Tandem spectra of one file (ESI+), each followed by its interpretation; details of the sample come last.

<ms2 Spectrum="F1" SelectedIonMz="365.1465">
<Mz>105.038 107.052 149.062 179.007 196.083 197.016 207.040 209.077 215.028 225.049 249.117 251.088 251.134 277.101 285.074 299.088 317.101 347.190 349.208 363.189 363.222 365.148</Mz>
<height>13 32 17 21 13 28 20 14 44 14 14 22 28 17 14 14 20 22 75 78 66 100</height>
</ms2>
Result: Tentative composition C19H22N2NaO4+. This ion alone may not settle the call. RT = 3.9 min

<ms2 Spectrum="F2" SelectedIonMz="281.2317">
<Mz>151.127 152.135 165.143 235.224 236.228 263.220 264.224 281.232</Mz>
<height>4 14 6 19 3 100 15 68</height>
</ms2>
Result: Losses from the precursor: H2O to 263.220, CH2O2 to 235.224. Formula candidates: C15H29N4O+, score 0.11. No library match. RT = 4.1 min

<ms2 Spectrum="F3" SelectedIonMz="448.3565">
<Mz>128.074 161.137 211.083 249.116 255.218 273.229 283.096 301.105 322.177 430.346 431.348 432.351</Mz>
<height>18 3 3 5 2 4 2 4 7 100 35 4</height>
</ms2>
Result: Tentative composition C26H46N3O3+. A better scan would help confirm this. RT = 4.2 min.
Fragment ions: 430.346 = C26H44N3O2+

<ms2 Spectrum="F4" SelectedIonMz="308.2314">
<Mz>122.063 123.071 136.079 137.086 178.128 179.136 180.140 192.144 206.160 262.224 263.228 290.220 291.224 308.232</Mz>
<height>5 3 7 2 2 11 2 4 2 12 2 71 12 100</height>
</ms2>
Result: Losses from the precursor: H2O to 290.220, CH2O2 to 262.224. Formula candidates: C17H30N3O2+, score 0.40. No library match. RT = 4.2 min

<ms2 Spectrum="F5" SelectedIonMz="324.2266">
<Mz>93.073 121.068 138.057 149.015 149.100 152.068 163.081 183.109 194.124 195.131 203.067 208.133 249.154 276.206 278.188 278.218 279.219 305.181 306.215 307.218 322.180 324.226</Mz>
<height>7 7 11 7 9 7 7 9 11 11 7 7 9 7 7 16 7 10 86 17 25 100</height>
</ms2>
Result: Losses from the precursor: H2O to 306.215. Formula candidates: C17H30N3O3+, score 0.45. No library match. RT = 4.3 min

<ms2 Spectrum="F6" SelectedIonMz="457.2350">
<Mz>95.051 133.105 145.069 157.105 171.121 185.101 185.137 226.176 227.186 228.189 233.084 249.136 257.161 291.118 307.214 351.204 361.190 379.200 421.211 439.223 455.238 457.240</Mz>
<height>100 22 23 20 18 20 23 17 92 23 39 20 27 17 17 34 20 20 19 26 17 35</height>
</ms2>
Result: Losses from the precursor: H2O to 439.223, 2 H2O to 421.211. No formula scored well. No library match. RT = 4.3 min

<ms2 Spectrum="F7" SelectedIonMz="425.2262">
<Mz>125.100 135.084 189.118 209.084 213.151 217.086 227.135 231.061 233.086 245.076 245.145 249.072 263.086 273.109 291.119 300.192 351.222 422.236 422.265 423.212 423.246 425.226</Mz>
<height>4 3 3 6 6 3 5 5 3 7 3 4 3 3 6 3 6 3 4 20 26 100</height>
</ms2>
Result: Losses from the precursor: C2H2O3 to 351.222. No formula scored well. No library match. RT = 4.4 min

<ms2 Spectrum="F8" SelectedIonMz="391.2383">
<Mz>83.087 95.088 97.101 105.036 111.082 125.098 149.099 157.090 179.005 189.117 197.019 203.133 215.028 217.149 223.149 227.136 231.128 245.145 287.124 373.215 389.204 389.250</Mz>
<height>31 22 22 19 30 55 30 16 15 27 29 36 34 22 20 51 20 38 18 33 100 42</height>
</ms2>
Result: Small ions: 125.098 C8H13O+, 97.101 C7H13+, 83.087 C6H11+. No formula scored well. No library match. RT = 4.4 min

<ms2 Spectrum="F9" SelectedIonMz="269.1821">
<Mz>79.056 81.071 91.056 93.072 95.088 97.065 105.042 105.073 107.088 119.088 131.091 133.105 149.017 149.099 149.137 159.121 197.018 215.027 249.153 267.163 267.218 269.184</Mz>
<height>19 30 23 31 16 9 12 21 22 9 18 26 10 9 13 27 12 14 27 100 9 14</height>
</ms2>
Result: Small ions: 81.071 C6H9+. No formula scored well. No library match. RT = 4.5 min

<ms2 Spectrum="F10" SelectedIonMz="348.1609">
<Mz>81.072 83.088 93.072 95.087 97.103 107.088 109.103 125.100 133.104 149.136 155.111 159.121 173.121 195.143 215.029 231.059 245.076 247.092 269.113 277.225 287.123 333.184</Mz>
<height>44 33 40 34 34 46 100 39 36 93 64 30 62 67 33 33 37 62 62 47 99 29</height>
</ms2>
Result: Small ions: 95.087 C7H11+, 81.072 C6H9+. No formula scored well. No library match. RT = 4.6 min

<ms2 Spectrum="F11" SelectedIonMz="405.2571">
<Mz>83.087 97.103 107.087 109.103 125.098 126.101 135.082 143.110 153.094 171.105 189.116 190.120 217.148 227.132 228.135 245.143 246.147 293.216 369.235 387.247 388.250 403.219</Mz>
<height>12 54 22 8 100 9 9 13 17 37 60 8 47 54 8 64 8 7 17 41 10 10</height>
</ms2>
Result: Losses from the precursor: H2O to 387.247, 2 H2O to 369.235. Small ions: 109.103 C8H13+, 107.087 C8H11+, 97.103 C7H13+, 83.087 C6H11+. No formula scored well. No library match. RT = 4.7 min

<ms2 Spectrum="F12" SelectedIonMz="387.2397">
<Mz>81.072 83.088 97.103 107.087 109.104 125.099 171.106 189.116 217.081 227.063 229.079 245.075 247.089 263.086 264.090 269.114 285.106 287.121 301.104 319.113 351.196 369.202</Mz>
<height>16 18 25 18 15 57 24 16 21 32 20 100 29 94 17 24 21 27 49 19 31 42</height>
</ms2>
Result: Tentative composition C20H35O7+. A better scan would help confirm this. Some main peaks are unassigned, so the spectrum may be mixed. RT = 4.7 min

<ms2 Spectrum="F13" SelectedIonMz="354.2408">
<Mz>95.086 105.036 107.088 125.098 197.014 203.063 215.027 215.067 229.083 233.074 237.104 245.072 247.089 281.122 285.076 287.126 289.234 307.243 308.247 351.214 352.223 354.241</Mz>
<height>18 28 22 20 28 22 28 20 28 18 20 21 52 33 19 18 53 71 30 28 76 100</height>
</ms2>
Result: Small ions: 95.086 C7H11+. No formula scored well. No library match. RT = 4.7 min

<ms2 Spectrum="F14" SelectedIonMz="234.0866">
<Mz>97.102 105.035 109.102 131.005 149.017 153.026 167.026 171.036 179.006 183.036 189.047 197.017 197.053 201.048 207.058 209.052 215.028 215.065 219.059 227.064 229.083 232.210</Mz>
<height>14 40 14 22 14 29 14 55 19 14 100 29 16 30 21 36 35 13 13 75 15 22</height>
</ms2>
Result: No formula scored well. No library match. RT = 4.8 min

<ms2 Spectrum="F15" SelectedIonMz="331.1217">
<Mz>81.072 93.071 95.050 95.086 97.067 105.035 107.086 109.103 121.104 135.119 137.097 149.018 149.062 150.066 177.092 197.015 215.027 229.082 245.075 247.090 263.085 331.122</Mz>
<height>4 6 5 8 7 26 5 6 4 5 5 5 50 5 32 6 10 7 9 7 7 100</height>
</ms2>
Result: Tentative composition C18H19O6+. A better scan would help confirm this. RT = 4.8 min

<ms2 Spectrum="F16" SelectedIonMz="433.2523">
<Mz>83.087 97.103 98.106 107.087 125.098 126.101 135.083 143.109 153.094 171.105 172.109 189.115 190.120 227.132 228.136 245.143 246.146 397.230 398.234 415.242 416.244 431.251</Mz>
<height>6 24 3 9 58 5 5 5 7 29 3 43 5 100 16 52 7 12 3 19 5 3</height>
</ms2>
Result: Losses from the precursor: H2O to 415.242, 2 H2O to 397.230. Small ions: 125.098 C8H13O+, 107.087 C8H11+, 97.103 C7H13+, 83.087 C6H11+. No formula scored well. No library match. RT = 4.8 min

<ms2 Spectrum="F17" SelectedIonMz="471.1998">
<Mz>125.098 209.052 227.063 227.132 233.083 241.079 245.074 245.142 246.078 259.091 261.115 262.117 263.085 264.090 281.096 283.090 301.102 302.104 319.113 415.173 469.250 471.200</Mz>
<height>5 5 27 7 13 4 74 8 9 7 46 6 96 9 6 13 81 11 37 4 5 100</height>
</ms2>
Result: Tentative composition C21H36KO9+. This ion alone may not settle the call. RT = 4.8 min.
Fragment ions: 471.200 = C21H36KO9+ (precursor); 415.173 = C18H32KO8+; 319.113 = C12H24KO7+; 301.102 = C12H22KO6+; 259.091 = C17H16K+; 245.074 = C16H14K+; 233.083 = C13H13O4+

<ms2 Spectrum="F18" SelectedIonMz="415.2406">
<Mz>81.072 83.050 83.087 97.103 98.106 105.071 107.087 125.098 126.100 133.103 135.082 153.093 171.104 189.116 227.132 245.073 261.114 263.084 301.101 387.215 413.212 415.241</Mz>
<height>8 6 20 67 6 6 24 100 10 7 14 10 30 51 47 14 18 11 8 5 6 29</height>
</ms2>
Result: Small ions: 125.098 C8H13O+, 107.087 C8H11+, 97.103 C7H13+, 83.087 C6H11+, 81.072 C6H9+. Formula candidates: C27H31N2O2+, score 0.22. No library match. RT = 4.9 min

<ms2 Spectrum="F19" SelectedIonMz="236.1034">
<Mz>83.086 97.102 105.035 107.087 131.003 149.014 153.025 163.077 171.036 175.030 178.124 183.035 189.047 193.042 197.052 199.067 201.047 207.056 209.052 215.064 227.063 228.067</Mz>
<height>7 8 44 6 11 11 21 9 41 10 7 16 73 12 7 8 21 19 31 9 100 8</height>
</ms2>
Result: Small ions: 107.087 C8H11+, 97.102 C7H13+, 83.086 C6H11+. No formula scored well. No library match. RT = 4.9 min

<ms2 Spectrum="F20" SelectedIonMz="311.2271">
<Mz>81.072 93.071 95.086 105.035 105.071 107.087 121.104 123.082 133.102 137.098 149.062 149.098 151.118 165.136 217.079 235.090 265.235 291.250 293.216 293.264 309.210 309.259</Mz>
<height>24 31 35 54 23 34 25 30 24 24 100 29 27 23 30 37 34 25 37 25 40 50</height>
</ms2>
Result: Losses from the precursor: H2O to 293.216. Small ions: 123.082 C8H11O+, 107.087 C8H11+, 95.086 C7H11+, 93.071 C7H9+, 81.072 C6H9+. No formula scored well. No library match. RT = 4.9 min

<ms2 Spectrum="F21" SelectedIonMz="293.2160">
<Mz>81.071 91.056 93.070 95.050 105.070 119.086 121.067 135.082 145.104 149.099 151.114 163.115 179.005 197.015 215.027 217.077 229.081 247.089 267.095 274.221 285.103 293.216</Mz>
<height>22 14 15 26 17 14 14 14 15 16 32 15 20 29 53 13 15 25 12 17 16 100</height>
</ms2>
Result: Small ions: 81.071 C6H9+. No formula scored well. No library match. RT = 4.9 min

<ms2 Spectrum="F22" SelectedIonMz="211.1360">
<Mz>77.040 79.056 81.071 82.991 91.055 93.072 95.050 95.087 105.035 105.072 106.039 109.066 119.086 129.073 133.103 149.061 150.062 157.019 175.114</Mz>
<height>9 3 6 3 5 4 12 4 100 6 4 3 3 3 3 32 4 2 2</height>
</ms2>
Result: C12H19O3+; most likely C12H18O3 as [M+H]+. No structure assigned. RT = 5.0 min.
Fragment ions: 149.061 = C9H9O2+; 105.035 = C7H5O+; 95.087 = C7H11+; 95.050 = C6H7O+; 93.072 = C7H9+; 91.055 = C7H7+; 81.071 = C6H9+; 77.040 = C6H5+

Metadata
Organism or sample type: Homo sapiens
Acquired on: impact
Run details: material: Stool; method: C18 RP-UHPLC, positive mode, Bruker Maxis Impact
Project: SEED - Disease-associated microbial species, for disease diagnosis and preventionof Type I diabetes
